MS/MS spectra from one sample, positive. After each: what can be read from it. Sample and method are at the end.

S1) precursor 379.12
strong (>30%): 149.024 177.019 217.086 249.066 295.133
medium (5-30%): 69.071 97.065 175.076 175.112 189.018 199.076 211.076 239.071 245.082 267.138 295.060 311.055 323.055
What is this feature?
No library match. Formula: undetermined. Low-mass fragments fit 97.065 C6H9O+. Retention time: 2422 s.

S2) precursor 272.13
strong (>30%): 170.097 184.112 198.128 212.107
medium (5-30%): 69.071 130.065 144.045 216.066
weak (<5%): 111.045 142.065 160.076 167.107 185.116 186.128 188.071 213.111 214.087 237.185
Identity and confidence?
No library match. Formula: undetermined. Low-mass fragments fit 170.097 C12H12N+, 130.065 C9H8N+. Retention time: 2427 s.

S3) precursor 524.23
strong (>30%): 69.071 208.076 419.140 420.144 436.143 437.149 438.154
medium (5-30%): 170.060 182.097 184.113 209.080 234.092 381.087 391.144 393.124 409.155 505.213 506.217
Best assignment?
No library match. Formula: undetermined. Retention time: 2430 s.

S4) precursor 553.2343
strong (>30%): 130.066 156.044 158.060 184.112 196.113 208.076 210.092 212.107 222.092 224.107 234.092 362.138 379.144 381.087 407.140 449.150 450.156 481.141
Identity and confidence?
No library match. Formula: undetermined. Low-mass fragments fit 130.066 C9H8N+. Often a marker: 130.066 (indole methylene); isomers are possible. Retention time: 2431 s.

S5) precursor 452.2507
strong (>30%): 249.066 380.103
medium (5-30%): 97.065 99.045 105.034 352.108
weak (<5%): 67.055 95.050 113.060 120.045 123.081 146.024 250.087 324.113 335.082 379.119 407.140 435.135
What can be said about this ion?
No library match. Formula: undetermined. Low-mass fragments fit 99.045 C5H7O2+, 97.065 C6H9O+. Retention time: 2435 s.

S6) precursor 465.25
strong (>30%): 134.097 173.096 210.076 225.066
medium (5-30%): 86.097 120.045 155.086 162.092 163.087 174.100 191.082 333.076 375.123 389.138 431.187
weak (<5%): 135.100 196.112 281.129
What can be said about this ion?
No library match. Formula: undetermined. Low-mass fragments fit 163.087 C9H11N2O+, 155.086 C12H11+, 134.097 C9H12N+. Retention time: 2436 s.

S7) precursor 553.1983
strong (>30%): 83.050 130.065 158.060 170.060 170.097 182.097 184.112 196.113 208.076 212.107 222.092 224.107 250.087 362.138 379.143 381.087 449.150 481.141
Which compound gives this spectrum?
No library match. Formula: undetermined. Low-mass fragments fit 170.097 C12H12N+, 130.065 C9H8N+. Often a marker: 130.065 (indole methylene); isomers are possible. Retention time: 2436 s.

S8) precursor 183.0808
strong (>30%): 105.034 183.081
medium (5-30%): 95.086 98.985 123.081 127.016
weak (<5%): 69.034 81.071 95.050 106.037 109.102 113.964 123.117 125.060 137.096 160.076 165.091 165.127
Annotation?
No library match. Formula: undetermined. Retention time: 2436 s.

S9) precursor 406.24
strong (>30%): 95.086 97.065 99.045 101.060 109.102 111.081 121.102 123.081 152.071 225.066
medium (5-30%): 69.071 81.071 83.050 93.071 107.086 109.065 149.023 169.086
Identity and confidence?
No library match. Formula: undetermined. Low-mass fragments fit 169.086 C9H13O3+, 152.071 C8H10NO2+, 123.081 C8H11O+, 121.102 C9H13+, 111.081 C7H11O+, 109.102 C8H13+, 109.065 C7H9O+, 107.086 C8H11+, 101.060 C5H9O2+, 99.045 C5H7O2+, 95.086 C7H11+. Retention time: 2438 s.

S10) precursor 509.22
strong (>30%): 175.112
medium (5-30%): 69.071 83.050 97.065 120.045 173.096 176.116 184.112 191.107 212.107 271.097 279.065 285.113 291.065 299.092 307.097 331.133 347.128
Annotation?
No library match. Formula: undetermined. Low-mass fragments fit 97.065 C6H9O+. Retention time: 2438 s.

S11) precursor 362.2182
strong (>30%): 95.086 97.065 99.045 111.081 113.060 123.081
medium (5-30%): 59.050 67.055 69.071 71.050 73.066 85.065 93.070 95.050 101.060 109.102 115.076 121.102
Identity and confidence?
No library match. Formula: undetermined. Low-mass fragments fit 123.081 C8H11O+, 121.102 C9H13+, 115.076 C6H11O2+, 113.060 C6H9O2+, 111.081 C7H11O+, 109.102 C8H13+, 101.060 C5H9O2+, 99.045 C5H7O2+, 97.065 C6H9O+, 95.086 C7H11+, 95.050 C6H7O+, 93.070 C7H9+, 85.065 C5H9O+. Retention time: 2438 s.

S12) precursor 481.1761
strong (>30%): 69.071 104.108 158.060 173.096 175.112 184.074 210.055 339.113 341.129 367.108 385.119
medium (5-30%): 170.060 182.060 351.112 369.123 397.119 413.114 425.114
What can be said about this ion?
Probably not a sample metabolite as such: calcium adduct ion, CaC14H37N2O11S+. Confidence 0.59. Retention time: 2439 s.

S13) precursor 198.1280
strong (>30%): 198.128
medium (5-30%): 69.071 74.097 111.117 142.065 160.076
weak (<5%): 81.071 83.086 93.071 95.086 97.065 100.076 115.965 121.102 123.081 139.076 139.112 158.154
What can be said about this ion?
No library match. Formula: undetermined. Low-mass fragments fit 142.065 C10H8N+. Retention time: 2440 s.

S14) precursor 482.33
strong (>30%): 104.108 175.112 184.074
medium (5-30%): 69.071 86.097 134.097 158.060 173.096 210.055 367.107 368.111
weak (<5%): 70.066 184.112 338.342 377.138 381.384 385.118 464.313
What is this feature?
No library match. Formula: undetermined. Low-mass fragments fit 134.097 C9H12N+, 104.108 C5H14NO+. Often a marker: 104.108 (choline); isomers are possible. Retention time: 2440 s.

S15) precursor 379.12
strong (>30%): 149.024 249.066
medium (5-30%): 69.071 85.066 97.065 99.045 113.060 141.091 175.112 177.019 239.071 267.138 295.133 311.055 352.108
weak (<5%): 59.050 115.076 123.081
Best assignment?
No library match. Formula: undetermined. Low-mass fragments fit 141.091 C8H13O2+, 113.060 C6H9O2+, 99.045 C5H7O2+, 97.065 C6H9O+. Retention time: 2443 s.

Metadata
Species: Aspergillus terreus
Mass spectrometer: Q Exactive
Dataset: FAC-MS A terreus
MassIVE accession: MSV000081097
